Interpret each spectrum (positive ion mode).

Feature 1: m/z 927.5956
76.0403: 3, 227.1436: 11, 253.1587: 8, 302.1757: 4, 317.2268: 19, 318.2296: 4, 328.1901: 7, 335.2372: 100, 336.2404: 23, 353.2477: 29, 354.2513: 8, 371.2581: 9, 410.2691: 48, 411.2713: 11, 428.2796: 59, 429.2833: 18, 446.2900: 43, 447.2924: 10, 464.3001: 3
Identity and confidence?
Best ion formula, uncertain: C52H83N2O12+. Estimated probability 0.83. Eluted at 6.4 min.
Assigned peaks: 446.2900: C26H40NO5+; 428.2796: C26H38NO4+; 410.2691: C26H36NO3+; 371.2581: C24H35O3+; 353.2477: C24H33O2+; 335.2372: C24H31O+; 317.2268: C24H29+; 253.1587: C18H21O+; 227.1436: C16H19O+

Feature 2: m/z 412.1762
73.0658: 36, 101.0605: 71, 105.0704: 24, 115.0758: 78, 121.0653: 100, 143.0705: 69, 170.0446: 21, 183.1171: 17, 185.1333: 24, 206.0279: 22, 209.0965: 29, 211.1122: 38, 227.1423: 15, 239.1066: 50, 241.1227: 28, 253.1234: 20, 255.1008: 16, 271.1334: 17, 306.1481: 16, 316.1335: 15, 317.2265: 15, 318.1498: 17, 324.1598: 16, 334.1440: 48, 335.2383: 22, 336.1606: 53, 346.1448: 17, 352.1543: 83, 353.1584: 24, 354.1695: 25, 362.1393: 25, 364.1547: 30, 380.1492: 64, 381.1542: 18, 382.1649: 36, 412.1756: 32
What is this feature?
Reads as calcium adduct ion (CaC16H35NO6Cl+). Estimated probability 0.50. Eluted at 6.4 min.

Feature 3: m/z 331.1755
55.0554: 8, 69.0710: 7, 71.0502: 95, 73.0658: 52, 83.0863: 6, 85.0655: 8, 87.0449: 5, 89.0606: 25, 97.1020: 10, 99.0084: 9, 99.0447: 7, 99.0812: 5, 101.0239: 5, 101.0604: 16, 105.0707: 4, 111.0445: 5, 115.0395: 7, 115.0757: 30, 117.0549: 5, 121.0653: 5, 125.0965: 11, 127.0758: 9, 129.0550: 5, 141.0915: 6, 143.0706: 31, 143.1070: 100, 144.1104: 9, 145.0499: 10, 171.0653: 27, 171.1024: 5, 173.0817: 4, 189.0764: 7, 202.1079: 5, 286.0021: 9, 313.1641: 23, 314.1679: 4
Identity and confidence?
Best ion formula, uncertain: C16H27O7+. Estimated probability 0.54. Eluted at 6.4 min.
Candidates for C16H26O7 [M+H]+, with the chance of each: CCCC(=O)OC1C(C2COC(C)(C)O2)OC2OC(C)(C)OC21 0.07; CCCC(=O)OCC1OC2OC(C)(C)OC2C2OC(C)(C)OC12 0.03; none of these 0.90
Assigned peaks: 313.1641: C16H25O6+ (H2O lost); 189.0764: C8H13O5+ (C8H14O2 lost); 173.0817: C8H13O4+ (C8H14O3 lost); 171.1024: C9H15O3+ (C7H12O4 lost); 171.0653: C8H11O4+ (C8H16O3 lost); 145.0499: C6H9O4+ (C10H18O3 lost); 143.1070: C8H15O2+ (C8H12O5 lost); 141.0915: C8H13O2+ (C8H14O5 lost); 129.0550: C6H9O3+; 127.0758: C7H11O2+; 125.0965: C8H13O+; 121.0653: C8H9O+; 117.0549: C5H9O3+; 115.0757: C6H11O2+; 115.0395: C5H7O3+; 111.0445: C6H7O2+; 105.0707: C8H9+; 101.0604: C5H9O2+; 101.0239: C4H5O3+; 99.0812: C6H11O+; 99.0447: C5H7O2+; 99.0084: C4H3O3+; 97.1020: C7H13+; 89.0606: C4H9O2+; 87.0449: C4H7O2+; 85.0655: C5H9O+; 83.0863: C6H11+; 73.0658: C4H9O+; 71.0502: C4H7O+; 69.0710: C5H9+; 55.0554: C4H7+

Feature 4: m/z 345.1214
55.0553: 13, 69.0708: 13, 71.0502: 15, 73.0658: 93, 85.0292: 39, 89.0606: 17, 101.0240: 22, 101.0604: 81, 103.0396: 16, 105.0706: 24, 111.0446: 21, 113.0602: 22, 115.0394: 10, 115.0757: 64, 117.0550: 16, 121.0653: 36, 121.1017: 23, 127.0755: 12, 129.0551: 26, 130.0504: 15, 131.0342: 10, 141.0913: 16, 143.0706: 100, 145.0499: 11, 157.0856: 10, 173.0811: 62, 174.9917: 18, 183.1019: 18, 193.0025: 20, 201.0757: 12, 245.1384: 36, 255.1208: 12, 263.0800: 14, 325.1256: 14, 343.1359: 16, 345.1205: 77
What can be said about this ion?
By mass alone: 130.0504 C5H8NO3+, 121.1017 C9H13+, 117.0550 C5H9O3+, 115.0394 C5H7O3+, 105.0706 C8H9+, 103.0396 C4H7O3+, 101.0604 C5H9O2+, 101.0240 C4H5O3+, 89.0606 C4H9O2+, 85.0292 C4H5O2+, 73.0658 C4H9O+, 71.0502 C4H7O+, 69.0708 C5H9+, 55.0553 C4H7+. Formula candidates: C12H27O7P2+ (score 0.14, explains 97%); C12H25O9S+ (score 0.12, explains 93%). Eluted at 6.4 min.

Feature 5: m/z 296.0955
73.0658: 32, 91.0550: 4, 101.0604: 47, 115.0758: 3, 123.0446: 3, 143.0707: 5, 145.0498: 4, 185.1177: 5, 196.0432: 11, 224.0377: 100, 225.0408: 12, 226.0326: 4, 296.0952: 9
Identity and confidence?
Likely metal adduct ion. Estimated probability 0.52. Eluted at 6.4 min.

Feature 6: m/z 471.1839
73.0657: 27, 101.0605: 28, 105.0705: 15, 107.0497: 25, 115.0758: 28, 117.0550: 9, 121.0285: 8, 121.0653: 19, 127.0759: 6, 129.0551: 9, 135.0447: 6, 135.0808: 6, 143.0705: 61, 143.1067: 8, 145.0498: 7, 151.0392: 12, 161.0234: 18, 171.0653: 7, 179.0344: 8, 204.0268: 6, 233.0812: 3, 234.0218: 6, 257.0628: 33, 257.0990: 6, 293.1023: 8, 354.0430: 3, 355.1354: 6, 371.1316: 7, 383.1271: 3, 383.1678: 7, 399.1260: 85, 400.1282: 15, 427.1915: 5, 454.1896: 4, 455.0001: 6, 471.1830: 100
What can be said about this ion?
By mass alone: 117.0550 C5H9O3+, 105.0705 C8H9+, 101.0605 C5H9O2+, 73.0657 C4H9O+. Formula candidates: C26H31O6S+ (score 0.16, explains 95%); C20H32NaO11+ (score 0.09, explains 95%). Eluted at 6.4 min.

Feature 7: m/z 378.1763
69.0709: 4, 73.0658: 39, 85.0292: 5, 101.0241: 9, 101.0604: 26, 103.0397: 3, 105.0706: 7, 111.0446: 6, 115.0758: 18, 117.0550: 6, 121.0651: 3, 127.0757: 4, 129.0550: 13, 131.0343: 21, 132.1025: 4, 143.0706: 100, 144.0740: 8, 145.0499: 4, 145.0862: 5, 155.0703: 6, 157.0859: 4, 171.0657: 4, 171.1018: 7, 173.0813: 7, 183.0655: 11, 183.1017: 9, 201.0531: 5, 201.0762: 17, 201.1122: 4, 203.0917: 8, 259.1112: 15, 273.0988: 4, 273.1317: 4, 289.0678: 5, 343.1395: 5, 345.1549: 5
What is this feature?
Best ion formula, uncertain: C16H28NO9+. Estimated probability 0.64. Eluted at 6.4 min.
Assigned peaks: 343.1395: C16H23O8+ (H2O + NH3 lost); 203.0917: C9H15O5+ (C7H13NO4 lost); 201.0762: C9H13O5+ (C7H15NO4 lost); 183.1017: C10H15O3+ (C6H13NO6 lost); 183.0655: C9H11O4+ (C7H17NO5 lost); 173.0813: C8H13O4+; 171.1018: C9H15O3+; 157.0859: C8H13O3+; 155.0703: C8H11O3+; 145.0862: C7H13O3+; 131.0343: C5H7O4+; 129.0550: C6H9O3+; 117.0550: C5H9O3+; 115.0758: C6H11O2+; 111.0446: C6H7O2+; 105.0706: C8H9+; 101.0604: C5H9O2+; 101.0241: C4H5O3+; 85.0292: C4H5O2+; 73.0658: C4H9O+

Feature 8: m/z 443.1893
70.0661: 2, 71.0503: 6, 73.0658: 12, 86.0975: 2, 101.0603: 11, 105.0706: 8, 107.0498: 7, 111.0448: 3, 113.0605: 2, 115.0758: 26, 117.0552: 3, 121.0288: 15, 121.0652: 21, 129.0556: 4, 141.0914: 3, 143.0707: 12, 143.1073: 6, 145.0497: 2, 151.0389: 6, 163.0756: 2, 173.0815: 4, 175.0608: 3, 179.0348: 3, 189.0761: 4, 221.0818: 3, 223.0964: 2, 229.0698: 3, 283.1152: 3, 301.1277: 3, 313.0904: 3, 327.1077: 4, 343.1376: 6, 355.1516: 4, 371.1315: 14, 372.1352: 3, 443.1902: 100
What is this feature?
By mass alone: 129.0556 C6H9O3+, 117.0552 C5H9O3+, 113.0605 C6H9O2+, 111.0448 C6H7O2+, 105.0706 C8H9+, 86.0975 C5H12N+, 73.0658 C4H9O+, 71.0503 C4H7O+, 70.0661 C4H8N+. Formula candidates: C19H32NaO10+ (score 0.19, explains 100%); C25H31O5S+ (score 0.12, explains 100%). Eluted at 6.4 min.

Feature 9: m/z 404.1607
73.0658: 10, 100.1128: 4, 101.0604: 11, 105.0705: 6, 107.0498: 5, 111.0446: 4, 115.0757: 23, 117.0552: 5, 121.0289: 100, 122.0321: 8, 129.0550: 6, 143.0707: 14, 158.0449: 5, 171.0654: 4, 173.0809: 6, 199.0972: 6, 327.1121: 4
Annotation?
By mass alone: 105.0705 C8H9+, 101.0604 C5H9O2+, 73.0658 C4H9O+. Formula candidates: C23H22N3O4+ (score 0.47, explains 100%). Eluted at 6.4 min.

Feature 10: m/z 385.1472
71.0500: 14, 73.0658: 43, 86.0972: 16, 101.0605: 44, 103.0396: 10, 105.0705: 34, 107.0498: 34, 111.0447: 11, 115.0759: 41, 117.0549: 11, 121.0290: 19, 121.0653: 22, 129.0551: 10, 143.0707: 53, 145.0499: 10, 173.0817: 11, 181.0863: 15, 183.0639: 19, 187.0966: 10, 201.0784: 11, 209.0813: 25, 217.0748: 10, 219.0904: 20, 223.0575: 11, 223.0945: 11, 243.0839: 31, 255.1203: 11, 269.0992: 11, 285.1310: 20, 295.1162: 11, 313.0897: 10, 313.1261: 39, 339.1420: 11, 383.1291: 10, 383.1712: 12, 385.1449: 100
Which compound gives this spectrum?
Mass differences fit CH2O2 to 339.1420, C6H10O5 to 223.0945. By mass alone: 117.0549 C5H9O3+, 107.0498 C7H7O+, 105.0705 C8H9+, 103.0396 C4H7O3+, 101.0605 C5H9O2+, 86.0972 C5H12N+, 73.0658 C4H9O+, 71.0500 C4H7O+. Eluted at 6.4 min.

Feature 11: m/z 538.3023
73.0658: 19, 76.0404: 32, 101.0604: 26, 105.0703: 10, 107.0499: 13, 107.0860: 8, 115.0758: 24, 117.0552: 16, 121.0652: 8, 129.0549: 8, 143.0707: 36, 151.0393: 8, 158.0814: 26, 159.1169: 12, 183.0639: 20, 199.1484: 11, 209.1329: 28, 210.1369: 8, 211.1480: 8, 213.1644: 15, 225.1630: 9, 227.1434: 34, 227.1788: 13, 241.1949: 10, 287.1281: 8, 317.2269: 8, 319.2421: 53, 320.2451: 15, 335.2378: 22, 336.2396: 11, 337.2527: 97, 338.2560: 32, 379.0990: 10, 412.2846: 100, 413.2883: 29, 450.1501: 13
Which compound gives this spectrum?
By mass alone: 159.1169 C12H15+, 117.0552 C5H9O3+, 107.0860 C8H11+, 107.0499 C7H7O+, 105.0703 C8H9+, 101.0604 C5H9O2+, 76.0404 C2H6NO2+, 73.0658 C4H9O+. Eluted at 6.4 min.

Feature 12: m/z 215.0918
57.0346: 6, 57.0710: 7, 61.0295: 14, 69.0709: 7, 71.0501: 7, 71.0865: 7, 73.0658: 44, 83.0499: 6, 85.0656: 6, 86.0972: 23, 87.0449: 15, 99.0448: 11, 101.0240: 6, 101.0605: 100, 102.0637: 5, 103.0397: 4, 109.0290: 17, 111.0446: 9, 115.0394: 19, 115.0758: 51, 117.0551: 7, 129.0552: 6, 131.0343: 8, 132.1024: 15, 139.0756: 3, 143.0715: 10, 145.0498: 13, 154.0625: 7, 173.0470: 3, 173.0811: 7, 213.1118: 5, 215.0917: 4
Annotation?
By mass alone: 117.0551 C5H9O3+, 115.0394 C5H7O3+, 101.0605 C5H9O2+, 101.0240 C4H5O3+, 99.0448 C5H7O2+, 87.0449 C4H7O2+, 85.0656 C5H9O+, 83.0499 C5H7O+, 73.0658 C4H9O+, 71.0865 C5H11+, 71.0501 C4H7O+, 69.0709 C5H9+, 61.0295 C2H5O2+, 57.0710 C4H9+, 57.0346 C3H5O+. Eluted at 6.5 min.

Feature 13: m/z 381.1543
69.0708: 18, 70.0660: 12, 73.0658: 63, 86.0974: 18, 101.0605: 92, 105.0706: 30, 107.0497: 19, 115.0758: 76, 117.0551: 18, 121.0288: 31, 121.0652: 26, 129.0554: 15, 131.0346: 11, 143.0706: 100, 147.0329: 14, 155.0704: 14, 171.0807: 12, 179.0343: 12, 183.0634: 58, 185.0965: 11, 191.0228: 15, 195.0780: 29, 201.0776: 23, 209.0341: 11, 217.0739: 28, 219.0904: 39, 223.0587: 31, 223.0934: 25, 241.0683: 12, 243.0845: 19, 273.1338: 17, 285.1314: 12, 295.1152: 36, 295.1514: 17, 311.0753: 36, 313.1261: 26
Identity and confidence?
By mass alone: 129.0554 C6H9O3+, 117.0551 C5H9O3+, 105.0706 C8H9+, 101.0605 C5H9O2+, 86.0974 C5H12N+, 73.0658 C4H9O+, 70.0660 C4H8N+, 69.0708 C5H9+. Eluted at 6.5 min.

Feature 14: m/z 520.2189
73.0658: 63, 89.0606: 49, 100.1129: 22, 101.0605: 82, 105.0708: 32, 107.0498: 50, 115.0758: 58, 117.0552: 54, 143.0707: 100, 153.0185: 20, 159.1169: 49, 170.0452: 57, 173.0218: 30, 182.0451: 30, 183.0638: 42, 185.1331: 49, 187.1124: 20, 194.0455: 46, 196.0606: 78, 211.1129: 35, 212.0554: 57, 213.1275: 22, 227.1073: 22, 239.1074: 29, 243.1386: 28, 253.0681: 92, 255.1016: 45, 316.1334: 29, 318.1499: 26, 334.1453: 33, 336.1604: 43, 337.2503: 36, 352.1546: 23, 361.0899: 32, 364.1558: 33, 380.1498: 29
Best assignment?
By mass alone: 159.1169 C12H15+, 117.0552 C5H9O3+, 107.0498 C7H7O+, 105.0708 C8H9+, 101.0605 C5H9O2+, 100.1129 C6H14N+, 89.0606 C4H9O2+, 73.0658 C4H9O+. Eluted at 6.5 min.

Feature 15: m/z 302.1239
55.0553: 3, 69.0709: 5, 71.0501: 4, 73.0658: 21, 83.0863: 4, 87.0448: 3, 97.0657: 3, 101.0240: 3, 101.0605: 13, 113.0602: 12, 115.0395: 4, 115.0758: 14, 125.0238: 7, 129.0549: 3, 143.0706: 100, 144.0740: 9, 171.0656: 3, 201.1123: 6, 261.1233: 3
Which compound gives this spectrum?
Formula candidates: C13H20NO7+ (score 0.78, explains 95%). If right, neutral C13H16O7, [M+NH4]+. If C13H20NO7+: fragment formulas: 201.1123 C10H17O4+, 125.0238 C6H5O3+, 115.0758 C6H11O2+, 113.0602 C6H9O2+, 101.0605 C5H9O2+, 83.0863 C6H11+, 73.0658 C4H9O+, 69.0709 C5H9+. Eluted at 6.5 min.

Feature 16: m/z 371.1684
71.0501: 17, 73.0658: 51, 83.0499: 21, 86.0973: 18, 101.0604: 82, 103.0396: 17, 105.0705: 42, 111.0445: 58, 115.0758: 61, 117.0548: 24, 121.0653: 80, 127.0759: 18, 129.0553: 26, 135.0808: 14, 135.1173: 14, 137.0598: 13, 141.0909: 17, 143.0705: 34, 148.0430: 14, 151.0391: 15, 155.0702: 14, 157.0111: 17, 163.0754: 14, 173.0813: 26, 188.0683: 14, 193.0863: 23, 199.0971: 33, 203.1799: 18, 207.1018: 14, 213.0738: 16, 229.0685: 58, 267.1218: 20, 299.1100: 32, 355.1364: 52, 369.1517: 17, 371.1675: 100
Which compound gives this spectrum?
By mass alone: 135.1173 C10H15+, 117.0548 C5H9O3+, 105.0705 C8H9+, 103.0396 C4H7O3+, 101.0604 C5H9O2+, 86.0973 C5H12N+, 83.0499 C5H7O+, 73.0658 C4H9O+, 71.0501 C4H7O+. Eluted at 6.5 min.

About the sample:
Sample origin: Fusarium fujikuroi
MS platform: Q Exactive
Study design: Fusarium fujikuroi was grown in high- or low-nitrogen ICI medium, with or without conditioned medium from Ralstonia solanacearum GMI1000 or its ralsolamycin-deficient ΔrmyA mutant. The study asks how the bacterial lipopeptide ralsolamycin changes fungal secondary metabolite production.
Medium: high-nitrogen ICI medium (60 mM NH4NO3)
Treatment: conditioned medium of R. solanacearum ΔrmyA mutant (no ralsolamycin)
Material: culture extract
Study: Fusarium
